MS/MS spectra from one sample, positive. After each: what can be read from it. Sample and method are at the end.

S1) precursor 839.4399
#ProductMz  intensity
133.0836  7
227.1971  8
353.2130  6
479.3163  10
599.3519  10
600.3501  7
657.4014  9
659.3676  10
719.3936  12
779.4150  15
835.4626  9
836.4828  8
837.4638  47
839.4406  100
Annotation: Ion formula probably C41H68NaO16+. This scan alone may not settle the call. Observed at 6.8 min.

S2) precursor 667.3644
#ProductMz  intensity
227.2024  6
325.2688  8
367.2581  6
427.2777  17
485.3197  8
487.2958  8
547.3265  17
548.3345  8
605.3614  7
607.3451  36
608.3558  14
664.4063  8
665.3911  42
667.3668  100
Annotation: Mass differences fit C2H4O2 to 607.3451. Observed at 6.8 min.

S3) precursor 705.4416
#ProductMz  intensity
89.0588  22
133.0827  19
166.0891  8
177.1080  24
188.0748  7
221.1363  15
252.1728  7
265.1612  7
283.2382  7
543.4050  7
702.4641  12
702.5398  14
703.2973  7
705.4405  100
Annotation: Composition C34H66NaO13+; not identified further. This scan alone may not settle the call. Observed at 6.8 min.

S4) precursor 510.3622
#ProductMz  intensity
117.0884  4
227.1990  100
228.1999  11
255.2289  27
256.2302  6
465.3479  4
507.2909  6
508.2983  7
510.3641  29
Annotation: Likely formula C25H48O9 ([M+NH4]+, ion C25H52NO9+). This scan alone may not settle the call. Observed at 6.8 min.
Peaks: m/z 510.3641 C25H52NO9+ precursor; m/z 227.1990 C14H27O2+
Structure candidates for C25H48O9 [M+NH4]+, most likely first: CCCCCCCCCCCC(=O)OCCOCCOCCOCCOCCOCCC(=O)O (0.34); CCCCCCCCCCCC(=O)OCCOCCOCCOCCOCCOCC(=O)OC (0.12); none of these (0.54)

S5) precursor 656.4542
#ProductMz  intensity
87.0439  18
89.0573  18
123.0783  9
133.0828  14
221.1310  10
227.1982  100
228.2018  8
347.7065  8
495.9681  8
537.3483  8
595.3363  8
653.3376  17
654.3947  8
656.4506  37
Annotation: Composition C32H66NO12+; not identified further. This scan alone may not settle the call. Some main peaks are unassigned, so the spectrum may be mixed. Observed at 6.8 min.

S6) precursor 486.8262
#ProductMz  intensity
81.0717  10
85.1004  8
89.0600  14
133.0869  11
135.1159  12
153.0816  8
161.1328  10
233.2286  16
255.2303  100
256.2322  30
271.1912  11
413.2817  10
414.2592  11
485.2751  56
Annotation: Low-mass fragments fit 161.1328 C12H17+, 135.1159 C10H15+, 89.0600 C4H9O2+, 85.1004 C6H13+. Observed at 6.8 min.

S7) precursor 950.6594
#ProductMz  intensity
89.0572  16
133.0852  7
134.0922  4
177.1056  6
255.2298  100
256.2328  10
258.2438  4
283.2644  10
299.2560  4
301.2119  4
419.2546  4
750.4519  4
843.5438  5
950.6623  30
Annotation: Tentatively CCCCCCCCCCCCCC(=O)OCCOCCOCCOCCOCCOCCOCCOCCOCCOCCOCCOCCOCCOCCOCCOCCO or a related isomer (C46H92O18, [M+NH4]+). Class: Fatty Acyls. This scan alone may not settle the call. Observed at 6.8 min.
Peaks: m/z 950.6623 C46H96NO18+ precursor; m/z 255.2298 C16H31O2+; m/z 133.0852 C6H13O3+
Structure candidates for C46H92O18 [M+NH4]+, most likely first: CCCCCCCCCCCCCC(=O)OCCOCCOCCOCCOCCOCCOCCOCCOCCOCCOCCOCCOCCOCCOCCOCCO (0.70); none of these (0.30)

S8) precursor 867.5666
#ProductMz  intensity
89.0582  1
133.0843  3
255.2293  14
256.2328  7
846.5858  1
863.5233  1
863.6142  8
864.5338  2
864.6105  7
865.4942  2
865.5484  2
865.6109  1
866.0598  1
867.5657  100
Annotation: Ion formula probably C42H84NaO16+. Another ion of the same compound would help confirm this. Observed at 6.8 min.

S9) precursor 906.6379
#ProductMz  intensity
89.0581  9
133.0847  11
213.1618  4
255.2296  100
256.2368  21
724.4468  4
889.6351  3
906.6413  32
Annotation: Ion formula probably C44H92NO17+. Another ion of the same compound would help confirm this. Observed at 6.8 min.

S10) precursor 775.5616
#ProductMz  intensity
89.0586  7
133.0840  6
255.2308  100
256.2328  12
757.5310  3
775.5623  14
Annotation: Ion formula probably C39H81O14+. What was isolated is the M+2 isotope of that ion. Observed at 6.9 min.

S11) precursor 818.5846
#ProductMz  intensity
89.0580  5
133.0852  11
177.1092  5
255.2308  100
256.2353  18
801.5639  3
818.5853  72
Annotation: Tentatively CCCCCCCCCCCCCC(=O)OCCOCCOCCOCCOCCOCCOCCOCCOCCOCCOCCOCCOCCO or a related isomer (C40H80O15, [M+NH4]+). This scan alone may not settle the call. Observed at 6.9 min.
Peaks: m/z 818.5853 C40H84NO15+ precursor; m/z 255.2308 C16H31O2+; m/z 133.0852 C6H13O3+
Structure candidates for C40H80O15 [M+NH4]+, most likely first: CCCCCCCCCCCCCC(=O)OCCOCCOCCOCCOCCOCCOCCOCCOCCOCCOCCOCCOCCO (0.64); none of these (0.36)

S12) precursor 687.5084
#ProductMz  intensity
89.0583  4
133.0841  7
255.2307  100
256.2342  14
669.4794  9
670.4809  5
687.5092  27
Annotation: Likely formula C35H72O12 ([M+H]+, ion C35H73O12+). What was isolated is the M+2 isotope of that ion. Observed at 6.9 min.

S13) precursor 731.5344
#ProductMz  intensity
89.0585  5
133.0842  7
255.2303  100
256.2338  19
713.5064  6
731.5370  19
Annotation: Ion formula probably C37H77O13+. What was isolated is the M+2 isotope of that ion. Observed at 6.9 min.

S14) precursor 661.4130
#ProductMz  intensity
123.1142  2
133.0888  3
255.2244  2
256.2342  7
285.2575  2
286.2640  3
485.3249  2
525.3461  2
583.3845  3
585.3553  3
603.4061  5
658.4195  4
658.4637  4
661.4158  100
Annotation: Composition C32H62NaO12+; not identified further. This scan alone may not settle the call. Observed at 6.9 min.

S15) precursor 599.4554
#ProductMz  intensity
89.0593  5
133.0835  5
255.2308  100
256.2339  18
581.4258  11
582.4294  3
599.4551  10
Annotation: Ion formula probably C31H65O10+. What was isolated is the M+2 isotope of that ion. Observed at 6.9 min.

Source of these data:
Sample origin: Homo sapiens
Instrument: maXis impact HD
Sample: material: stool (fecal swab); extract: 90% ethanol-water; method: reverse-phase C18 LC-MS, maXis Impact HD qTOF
Study: American Gut Phase 1 - Metabolomics
